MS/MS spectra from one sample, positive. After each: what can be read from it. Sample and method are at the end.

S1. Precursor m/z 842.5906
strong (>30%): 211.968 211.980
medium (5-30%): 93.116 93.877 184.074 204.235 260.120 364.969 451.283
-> Ion formula probably C46H85NO10P+. Retention time: 5.2 min.

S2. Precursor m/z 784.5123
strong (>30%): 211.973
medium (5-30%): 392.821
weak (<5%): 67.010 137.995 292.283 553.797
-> Ion formula probably C42H75NO10P+. Retention time: 5.4 min.

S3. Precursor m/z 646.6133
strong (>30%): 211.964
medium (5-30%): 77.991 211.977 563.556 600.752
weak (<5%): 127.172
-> Reads as inorganic or metal-containing ion. Confidence 0.65. Retention time: 6.1 min.

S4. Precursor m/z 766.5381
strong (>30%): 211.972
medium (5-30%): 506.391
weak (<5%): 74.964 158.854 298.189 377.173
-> Ion formula probably C43H77NO8P+. Confidence 0.55. Retention time: 6.5 min.

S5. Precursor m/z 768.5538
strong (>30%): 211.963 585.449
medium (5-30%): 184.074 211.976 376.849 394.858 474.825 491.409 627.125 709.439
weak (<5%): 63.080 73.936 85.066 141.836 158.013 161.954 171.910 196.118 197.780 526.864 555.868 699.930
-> Ion formula probably C43H79NO8P+. Much of the strong signal is not assigned to this ion. Retention time: 7.2 min.

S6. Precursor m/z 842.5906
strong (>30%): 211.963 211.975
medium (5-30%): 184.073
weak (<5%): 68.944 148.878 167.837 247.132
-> Ion formula probably C46H85NO10P+. Much of the strong signal is not assigned to this ion. Retention time: 7.6 min.

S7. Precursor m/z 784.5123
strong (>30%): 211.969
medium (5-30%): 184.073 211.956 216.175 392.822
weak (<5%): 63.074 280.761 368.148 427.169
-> Ion formula probably C42H75NO10P+. Retention time: 7.8 min.

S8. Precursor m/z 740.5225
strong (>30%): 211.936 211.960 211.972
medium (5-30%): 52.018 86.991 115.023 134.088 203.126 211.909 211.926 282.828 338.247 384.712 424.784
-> Ion formula probably C41H75NO8P+. Confidence 0.68. Retention time: 8.6 min.

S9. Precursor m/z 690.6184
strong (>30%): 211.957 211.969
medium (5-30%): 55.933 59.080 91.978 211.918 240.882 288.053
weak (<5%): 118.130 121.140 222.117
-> Reads as inorganic or metal-containing ion. Confidence 0.80. Retention time: 9.1 min.

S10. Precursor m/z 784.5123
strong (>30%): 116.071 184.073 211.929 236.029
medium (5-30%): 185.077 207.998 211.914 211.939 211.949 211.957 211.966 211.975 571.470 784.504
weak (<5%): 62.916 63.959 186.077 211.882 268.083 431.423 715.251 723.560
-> Probably PS 36:4, C42H74NO10P, as [M+H]+. A better scan would help confirm this. Confidence 0.87. Retention time: 12.2 min.
Peak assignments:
784.504 = precursor
184.073 = C5H15NO4P+
116.071 = C5H10NO2+

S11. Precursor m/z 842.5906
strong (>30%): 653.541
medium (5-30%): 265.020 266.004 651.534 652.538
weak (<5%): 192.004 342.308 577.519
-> Ion formula probably C46H85NO10P+. A better scan would help confirm this. Confidence 0.70. Retention time: 12.6 min.
Peak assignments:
577.519 = C37H69O4+

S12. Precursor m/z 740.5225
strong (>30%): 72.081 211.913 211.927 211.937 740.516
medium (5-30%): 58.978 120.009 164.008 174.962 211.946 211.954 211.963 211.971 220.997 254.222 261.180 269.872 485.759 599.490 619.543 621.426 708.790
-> Ion formula probably C39H76NNaO8P+. A better scan would help confirm this. Retention time: 13.8 min.

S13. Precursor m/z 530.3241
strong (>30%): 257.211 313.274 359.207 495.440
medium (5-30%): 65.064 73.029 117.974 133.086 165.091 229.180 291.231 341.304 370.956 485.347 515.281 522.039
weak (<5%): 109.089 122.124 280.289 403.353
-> Fragments with one fitting formula: 165.091 C10H13O2+, 133.086 C6H13O3+, 73.029 C3H5O2+. Retention time: 14.9 min.

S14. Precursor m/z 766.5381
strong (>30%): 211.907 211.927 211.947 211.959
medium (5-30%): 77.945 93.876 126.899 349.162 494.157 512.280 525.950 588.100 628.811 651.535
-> Ion formula probably C43H77NO8P+. The call may need more than this one scan. Much of the strong signal is not assigned to this ion. Retention time: 16.8 min.

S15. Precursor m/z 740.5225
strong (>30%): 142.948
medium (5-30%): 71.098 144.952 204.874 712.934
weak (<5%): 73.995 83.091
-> Ion formula probably C41H75NO8P+. Much of the strong signal is not assigned to this ion. Retention time: 17.9 min.

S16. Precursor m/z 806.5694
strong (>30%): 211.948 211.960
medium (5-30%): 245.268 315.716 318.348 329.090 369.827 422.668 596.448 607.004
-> Ion formula probably C46H81NO8P+. Retention time: 21.8 min.

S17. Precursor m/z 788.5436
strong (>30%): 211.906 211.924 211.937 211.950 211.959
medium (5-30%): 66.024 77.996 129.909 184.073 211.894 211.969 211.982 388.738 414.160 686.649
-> Ion formula probably C42H79NO10P+. Much of the strong signal is not assigned to this ion. Retention time: 22.8 min.

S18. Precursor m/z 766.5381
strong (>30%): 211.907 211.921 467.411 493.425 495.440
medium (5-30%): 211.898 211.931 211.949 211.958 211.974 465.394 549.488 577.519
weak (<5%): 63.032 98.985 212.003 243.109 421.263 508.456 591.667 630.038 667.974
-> Ion formula probably C43H77NO8P+. The call may need more than this one scan. Retention time: 23.5 min.

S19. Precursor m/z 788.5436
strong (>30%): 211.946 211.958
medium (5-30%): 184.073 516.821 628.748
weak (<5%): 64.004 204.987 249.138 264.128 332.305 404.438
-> Ion formula probably C42H79NO10P+. Retention time: 24.8 min.

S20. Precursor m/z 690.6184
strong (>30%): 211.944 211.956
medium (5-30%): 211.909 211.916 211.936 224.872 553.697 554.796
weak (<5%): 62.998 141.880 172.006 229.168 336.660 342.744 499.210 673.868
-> Reads as inorganic or metal-containing ion. Confidence 0.80. Retention time: 24.9 min.

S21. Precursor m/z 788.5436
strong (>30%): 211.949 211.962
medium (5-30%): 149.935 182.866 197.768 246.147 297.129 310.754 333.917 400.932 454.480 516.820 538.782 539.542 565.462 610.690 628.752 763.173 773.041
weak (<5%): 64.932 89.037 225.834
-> Ion formula probably C42H79NO10P+. Much of the strong signal is not assigned to this ion. Retention time: 25.6 min.

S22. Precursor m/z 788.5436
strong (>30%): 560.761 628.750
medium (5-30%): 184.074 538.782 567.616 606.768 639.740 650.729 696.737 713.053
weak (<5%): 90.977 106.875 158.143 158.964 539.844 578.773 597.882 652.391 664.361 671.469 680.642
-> Ion formula probably C42H79NO10P+. Much of the strong signal is not assigned to this ion. Retention time: 27.2 min.

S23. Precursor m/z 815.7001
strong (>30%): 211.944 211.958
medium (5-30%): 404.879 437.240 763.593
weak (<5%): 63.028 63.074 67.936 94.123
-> Ion formula probably C47H96N2O6P+. Much of the strong signal is not assigned to this ion. Retention time: 28.7 min.

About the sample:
Organism or sample type: Saccharomyces cerevisiae
Instrument: Q Exactive
Study design: Targeted lipidomics validation of LipidCreator transition lists in a yeast lipid matrix. Target lipids were spiked into Saccharomyces cerevisiae extract alongside decoy lipids to assess true and false identifications. No experimental group comparison is designed.
Material: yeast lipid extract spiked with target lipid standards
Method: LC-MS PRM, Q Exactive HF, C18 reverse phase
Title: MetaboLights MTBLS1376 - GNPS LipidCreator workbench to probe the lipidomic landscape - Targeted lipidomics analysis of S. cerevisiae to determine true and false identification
Keywords: GNPS Metabolomics MetaboLights
